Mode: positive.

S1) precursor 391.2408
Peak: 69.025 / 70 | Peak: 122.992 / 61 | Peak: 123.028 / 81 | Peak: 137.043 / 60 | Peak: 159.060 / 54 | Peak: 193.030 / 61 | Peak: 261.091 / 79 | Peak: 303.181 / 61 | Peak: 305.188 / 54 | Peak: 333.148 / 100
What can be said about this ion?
Tentative composition C21H36NaO5+. This ion alone may not settle the call. RT = 130 s

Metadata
Organism or sample type: Antarctic bacteria
MS platform: Agilent QTOF
Preparation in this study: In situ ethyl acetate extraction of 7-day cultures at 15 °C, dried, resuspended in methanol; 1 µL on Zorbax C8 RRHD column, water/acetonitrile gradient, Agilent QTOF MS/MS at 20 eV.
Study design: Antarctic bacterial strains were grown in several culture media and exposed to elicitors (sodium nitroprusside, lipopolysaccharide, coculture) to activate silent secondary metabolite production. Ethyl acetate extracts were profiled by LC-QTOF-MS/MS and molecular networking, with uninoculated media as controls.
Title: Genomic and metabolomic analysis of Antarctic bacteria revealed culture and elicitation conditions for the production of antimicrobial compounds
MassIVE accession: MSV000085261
